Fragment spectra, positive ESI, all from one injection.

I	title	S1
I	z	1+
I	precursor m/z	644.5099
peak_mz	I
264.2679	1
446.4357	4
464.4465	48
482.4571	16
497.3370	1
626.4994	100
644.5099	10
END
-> Candidate ion formulas, none certain: C36H70NO8+ 0.72. The first would be C36H69NO8 as [M+H]+. If C36H70NO8+: main product ions: 626.4994 C36H68NO7+, 482.4571 C30H60NO3+, 464.4465 C30H58NO2+. Retention 943 s.

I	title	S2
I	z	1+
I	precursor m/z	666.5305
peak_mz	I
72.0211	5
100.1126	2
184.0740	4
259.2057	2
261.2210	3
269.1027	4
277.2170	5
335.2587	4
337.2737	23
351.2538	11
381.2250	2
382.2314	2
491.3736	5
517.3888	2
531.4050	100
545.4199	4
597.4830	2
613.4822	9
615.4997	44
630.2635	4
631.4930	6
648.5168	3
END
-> Best ion formula, uncertain: C39H72NO7+. A better scan would help confirm this. Retention 945 s.

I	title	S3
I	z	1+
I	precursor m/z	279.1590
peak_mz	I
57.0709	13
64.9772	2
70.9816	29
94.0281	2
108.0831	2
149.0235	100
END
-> Best ion formula, uncertain: C16H23O4+. A better scan would help confirm this. (p = 0.80). Retention 945 s.
Annotated peaks: m/z 149.0235 C8H5O3+ loss of C8H18O; m/z 57.0709 C4H9+
Candidates for C16H22O4 [M+H]+, with the chance of each: 0.28 Dibutyl phthalate, CCCCOC(=O)c1ccccc1C(=O)OCCCC; 0.14 Diisobutyl phthalate, CC(C)COC(=O)c1ccccc1C(=O)OCC(C)C; 0.04 MEHP, CCCCC(CC)COC(=O)c1ccccc1C(=O)O; 0.54 not listed

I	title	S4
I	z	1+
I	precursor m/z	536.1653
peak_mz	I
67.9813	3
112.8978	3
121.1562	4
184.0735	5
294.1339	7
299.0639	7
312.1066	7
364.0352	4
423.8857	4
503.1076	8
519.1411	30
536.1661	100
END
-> Likely siloxane background ion. A better scan would help confirm this. (p = 0.85). Retention 948 s.

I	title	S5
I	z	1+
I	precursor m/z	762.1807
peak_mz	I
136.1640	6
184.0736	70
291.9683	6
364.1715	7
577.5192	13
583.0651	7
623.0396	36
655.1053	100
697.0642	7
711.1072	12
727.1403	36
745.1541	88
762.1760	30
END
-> Likely siloxane background ion. A better scan would help confirm this. (p = 0.85). Retention 948 s.

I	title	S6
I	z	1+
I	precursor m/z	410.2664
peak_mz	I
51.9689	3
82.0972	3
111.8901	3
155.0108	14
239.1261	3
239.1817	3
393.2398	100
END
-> Best ion formula, uncertain: C21H36N3O5+. (p = 0.65). Retention 954 s.
Annotated peaks: m/z 393.2398 C21H33N2O5+ loss of NH3

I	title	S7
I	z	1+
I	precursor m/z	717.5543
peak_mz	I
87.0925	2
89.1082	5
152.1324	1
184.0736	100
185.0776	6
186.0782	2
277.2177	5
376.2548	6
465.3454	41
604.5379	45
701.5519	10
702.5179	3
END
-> Best ion formula, uncertain: C39H78N2O7P+. Retention 956 s.
Annotated peaks: m/z 465.3454 C23H50N2O5P+; m/z 277.2177 C18H29O2+; m/z 89.1082 C4H13N2+

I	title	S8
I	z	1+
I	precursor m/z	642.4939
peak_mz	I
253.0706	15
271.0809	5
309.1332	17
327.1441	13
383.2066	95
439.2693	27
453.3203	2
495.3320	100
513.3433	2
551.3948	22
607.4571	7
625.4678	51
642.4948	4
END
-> Best ion formula, uncertain: C36H68NO8+. A better scan would help confirm this. Some main peaks are unassigned, so the spectrum may be mixed. Retention 957 s.

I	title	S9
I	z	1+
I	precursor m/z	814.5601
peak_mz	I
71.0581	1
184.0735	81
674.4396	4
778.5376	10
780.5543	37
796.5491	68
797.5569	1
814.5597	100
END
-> Best ion formula, uncertain: C44H81NO10P+. Likely class: Glycerophospholipids. (p = 0.83). Retention 962 s.
Annotated peaks: m/z 814.5597 C44H81NO10P+ precursor; m/z 796.5491 C44H79NO9P+ loss of H2O; m/z 778.5376 C44H77NO8P+ loss of 2 H2O; m/z 674.4396 C35H65NO9P+ loss of C9H16O

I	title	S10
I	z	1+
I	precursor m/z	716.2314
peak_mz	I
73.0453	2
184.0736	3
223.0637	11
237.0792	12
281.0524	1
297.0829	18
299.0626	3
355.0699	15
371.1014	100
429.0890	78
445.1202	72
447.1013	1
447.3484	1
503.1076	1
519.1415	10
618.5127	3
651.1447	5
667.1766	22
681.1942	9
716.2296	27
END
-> Likely siloxane background ion. (p = 0.95). Retention 965 s.

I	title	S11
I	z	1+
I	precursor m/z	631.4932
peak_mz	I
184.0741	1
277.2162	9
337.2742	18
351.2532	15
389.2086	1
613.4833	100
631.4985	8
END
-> Best ion formula, uncertain: C39H67O6+. Retention 965 s.
Annotated peaks: m/z 631.4985 C39H67O6+ precursor; m/z 613.4833 C39H65O5+ loss of H2O; m/z 351.2532 C21H35O4+; m/z 337.2742 C21H37O3+; m/z 277.2162 C18H29O2+

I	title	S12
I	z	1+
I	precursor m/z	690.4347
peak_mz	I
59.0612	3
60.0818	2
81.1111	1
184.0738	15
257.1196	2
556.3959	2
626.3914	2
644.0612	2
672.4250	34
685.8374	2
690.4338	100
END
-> Candidate ion formulas, none certain: C35H65NO10P+ 0.40; C37H60N3O9+ 0.32. Retention 968 s.

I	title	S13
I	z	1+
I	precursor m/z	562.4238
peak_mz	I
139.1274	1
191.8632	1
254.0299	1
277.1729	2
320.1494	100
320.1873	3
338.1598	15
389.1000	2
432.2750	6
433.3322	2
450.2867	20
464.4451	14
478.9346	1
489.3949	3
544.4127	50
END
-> Precursor loses H2O to 544.4127. Candidate ion formulas, none certain: C32H56N3O5+ 0.76. The first would be C32H55N3O5 as [M+H]+. If C32H56N3O5+: main product ions: 544.4127 C32H54N3O4+, 432.2750 C25H38NO5+, 320.1494 C17H22NO5+. Retention 973 s.

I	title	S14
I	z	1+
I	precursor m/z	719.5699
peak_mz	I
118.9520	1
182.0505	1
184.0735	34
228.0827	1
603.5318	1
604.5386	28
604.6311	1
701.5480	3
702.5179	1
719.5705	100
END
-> Ion C39H80N2O7P+, likely [M+H]+ of C39H79N2O7P; structure open. A better scan would help confirm this. (p = 0.75). Retention 979 s.

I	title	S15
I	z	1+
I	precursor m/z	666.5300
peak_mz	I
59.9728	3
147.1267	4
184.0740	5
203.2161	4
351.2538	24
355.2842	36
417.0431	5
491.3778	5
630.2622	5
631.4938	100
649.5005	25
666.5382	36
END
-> Best ion formula, uncertain: C34H72N3O9+. Retention 980 s.

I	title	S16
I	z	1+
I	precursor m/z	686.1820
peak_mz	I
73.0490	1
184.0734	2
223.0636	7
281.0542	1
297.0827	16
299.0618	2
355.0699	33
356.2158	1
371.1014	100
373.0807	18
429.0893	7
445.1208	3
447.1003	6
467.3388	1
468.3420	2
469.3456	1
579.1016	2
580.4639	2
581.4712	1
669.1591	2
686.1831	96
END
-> Likely siloxane background ion. (p = 0.95). Retention 982 s.

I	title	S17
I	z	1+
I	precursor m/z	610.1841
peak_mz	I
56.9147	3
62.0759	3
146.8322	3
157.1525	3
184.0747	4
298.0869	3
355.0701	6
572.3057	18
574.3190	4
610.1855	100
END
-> Likely siloxane background ion. A better scan would help confirm this. (p = 0.87). Retention 984 s.

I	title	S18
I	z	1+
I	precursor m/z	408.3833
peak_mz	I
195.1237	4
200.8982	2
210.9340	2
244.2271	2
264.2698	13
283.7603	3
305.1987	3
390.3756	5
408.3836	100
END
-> Best ion formula, uncertain: C26H50NO2+. A better scan would help confirm this. Retention 985 s.

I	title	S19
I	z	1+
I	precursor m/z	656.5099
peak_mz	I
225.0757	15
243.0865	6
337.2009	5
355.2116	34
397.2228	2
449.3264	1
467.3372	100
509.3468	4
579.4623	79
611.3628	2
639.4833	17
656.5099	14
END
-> Best ion formula, uncertain: C37H70NO8+. A better scan would help confirm this. (p = 0.73). Retention 988 s.
Annotated peaks: m/z 656.5099 C37H70NO8+ precursor; m/z 639.4833 C37H67O8+ loss of NH3; m/z 579.4623 C35H63O6+ loss of C2H7NO2; m/z 467.3372 C27H47O6+ loss of C10H23NO2; m/z 355.2116 C19H31O6+; m/z 337.2009 C19H29O5+; m/z 243.0865 C11H15O6+; m/z 225.0757 C11H13O5+

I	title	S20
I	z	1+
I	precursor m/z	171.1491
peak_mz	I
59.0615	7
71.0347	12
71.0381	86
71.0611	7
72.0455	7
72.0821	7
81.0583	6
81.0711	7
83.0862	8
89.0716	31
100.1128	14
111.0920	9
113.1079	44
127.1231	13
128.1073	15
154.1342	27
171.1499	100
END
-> Ion C9H19N2O+, likely [M+H]+ of C9H18N2O; structure open. A better scan would help confirm this. (p = 0.80). Retention 989 s.
Annotated peaks: m/z 171.1499 C9H19N2O+ precursor; m/z 128.1073 C7H14NO+ loss of C2H5N; m/z 127.1231 C7H15N2+ loss of C2H4O; m/z 113.1079 C6H13N2+ loss of C3H6O; m/z 111.0920 C6H11N2+ loss of C3H8O; m/z 100.1128 C6H14N+ loss of C3H5NO; m/z 89.0716 C3H9N2O+ loss of C6H10; m/z 83.0862 C6H11+ loss of C3H8N2O; m/z 71.0611 C3H7N2+ loss of C6H12O

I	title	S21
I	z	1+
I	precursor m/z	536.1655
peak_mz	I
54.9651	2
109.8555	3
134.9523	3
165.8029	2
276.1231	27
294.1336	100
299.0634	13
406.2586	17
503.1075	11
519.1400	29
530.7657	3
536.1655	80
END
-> Likely siloxane background ion. A better scan would help confirm this. (p = 0.86). Retention 993 s.

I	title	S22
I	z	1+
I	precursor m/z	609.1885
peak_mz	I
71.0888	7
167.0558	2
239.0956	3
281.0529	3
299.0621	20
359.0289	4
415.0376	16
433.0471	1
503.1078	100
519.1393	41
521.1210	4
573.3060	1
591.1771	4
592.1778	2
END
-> Likely siloxane background ion. A better scan would help confirm this. (p = 0.91). Retention 995 s.

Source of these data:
Mass spectrometer: Q Exactive
Sample: run type: standard; material: lipid standard mix
Project: MetaboLights MTBLS378 - GNPS FDR-controlled metabolite annotation for high-resolution imaging mass spectrometry imaging MS (LC-MS assay)
Tags: GNPS Metabolomics MetaboLights
